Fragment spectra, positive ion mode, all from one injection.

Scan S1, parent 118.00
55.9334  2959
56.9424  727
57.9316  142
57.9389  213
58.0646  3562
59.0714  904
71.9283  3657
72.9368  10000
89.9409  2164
Likely inorganic or metal-containing ion. Confidence 0.80. Eluted at 0.2 min.

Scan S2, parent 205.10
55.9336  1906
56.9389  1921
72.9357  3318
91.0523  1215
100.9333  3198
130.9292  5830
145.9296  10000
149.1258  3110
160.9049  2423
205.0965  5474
Likely inorganic or metal-containing ion. Confidence 0.80. Eluted at 0.2 min.

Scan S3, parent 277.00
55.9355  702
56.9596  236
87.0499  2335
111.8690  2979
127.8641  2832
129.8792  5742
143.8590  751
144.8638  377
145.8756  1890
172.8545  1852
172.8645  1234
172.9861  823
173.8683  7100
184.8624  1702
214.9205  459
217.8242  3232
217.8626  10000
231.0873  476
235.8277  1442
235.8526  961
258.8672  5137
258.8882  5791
Likely inorganic or metal-containing ion. Confidence 0.80. Eluted at 0.2 min.

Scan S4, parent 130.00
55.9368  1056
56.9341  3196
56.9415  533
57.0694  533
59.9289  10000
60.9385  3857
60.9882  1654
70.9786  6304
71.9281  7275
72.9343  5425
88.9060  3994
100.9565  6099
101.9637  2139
Likely inorganic or metal-containing ion. Confidence 0.80. Eluted at 0.2 min.

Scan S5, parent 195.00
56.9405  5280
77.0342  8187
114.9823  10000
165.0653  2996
Likely inorganic or metal-containing ion. This scan alone may not settle the call. Confidence 0.78. Eluted at 0.2 min.

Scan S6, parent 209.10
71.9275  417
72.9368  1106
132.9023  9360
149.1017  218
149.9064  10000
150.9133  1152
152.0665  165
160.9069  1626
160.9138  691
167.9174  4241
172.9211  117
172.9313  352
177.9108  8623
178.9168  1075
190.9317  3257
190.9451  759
Likely inorganic or metal-containing ion. Confidence 0.80. Eluted at 0.2 min.

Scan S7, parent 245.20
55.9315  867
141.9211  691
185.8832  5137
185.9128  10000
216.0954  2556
Likely inorganic or metal-containing ion. This scan alone may not settle the call. Confidence 0.78. Eluted at 0.2 min.

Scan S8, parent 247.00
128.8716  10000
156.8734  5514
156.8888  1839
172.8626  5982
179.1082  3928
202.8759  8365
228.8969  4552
Likely inorganic or metal-containing ion. This scan alone may not settle the call. Confidence 0.78. Eluted at 0.2 min.

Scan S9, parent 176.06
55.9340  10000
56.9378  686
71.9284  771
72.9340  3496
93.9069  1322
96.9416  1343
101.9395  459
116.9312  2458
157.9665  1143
Likely inorganic or metal-containing ion. Confidence 0.80. Eluted at 0.2 min.

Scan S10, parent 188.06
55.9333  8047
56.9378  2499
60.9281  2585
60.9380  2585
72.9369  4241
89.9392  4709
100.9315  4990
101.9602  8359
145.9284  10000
Likely inorganic or metal-containing ion. This scan alone may not settle the call. Confidence 0.78. Eluted at 0.2 min.

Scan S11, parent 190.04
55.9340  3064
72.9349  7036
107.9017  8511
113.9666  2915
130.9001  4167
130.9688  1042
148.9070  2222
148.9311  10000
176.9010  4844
Likely inorganic or metal-containing ion. Confidence 0.80. Eluted at 0.2 min.

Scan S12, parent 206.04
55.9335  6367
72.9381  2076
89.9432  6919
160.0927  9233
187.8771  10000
Likely inorganic or metal-containing ion. This scan alone may not settle the call. Confidence 0.78. Eluted at 0.2 min.

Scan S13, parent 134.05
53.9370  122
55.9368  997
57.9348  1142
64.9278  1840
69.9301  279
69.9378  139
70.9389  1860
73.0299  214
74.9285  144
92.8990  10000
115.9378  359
Likely inorganic or metal-containing ion. Confidence 0.80. Eluted at 0.3 min.

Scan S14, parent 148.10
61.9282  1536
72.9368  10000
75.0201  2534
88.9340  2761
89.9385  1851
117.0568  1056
Likely inorganic or metal-containing ion. This scan alone may not settle the call. Confidence 0.78. Eluted at 0.3 min.

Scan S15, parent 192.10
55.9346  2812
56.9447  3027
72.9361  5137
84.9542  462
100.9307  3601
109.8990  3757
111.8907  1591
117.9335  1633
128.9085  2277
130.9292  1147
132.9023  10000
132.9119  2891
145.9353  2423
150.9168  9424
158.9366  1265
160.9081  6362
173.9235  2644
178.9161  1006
Likely inorganic or metal-containing ion. Confidence 0.80. Eluted at 0.3 min.

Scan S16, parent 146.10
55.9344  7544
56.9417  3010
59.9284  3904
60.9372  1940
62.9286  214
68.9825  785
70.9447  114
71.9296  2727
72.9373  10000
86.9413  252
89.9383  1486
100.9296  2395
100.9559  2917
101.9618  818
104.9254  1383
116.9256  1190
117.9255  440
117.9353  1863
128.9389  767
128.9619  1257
Likely inorganic or metal-containing ion. Confidence 0.80. Eluted at 0.3 min.

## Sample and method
Organism or sample type: Mus musculus
Mass spectrometer: ABI Sciex 5600 TripleTOF
Treatment: PCB126
Genotype: wild type
Material: serum
Run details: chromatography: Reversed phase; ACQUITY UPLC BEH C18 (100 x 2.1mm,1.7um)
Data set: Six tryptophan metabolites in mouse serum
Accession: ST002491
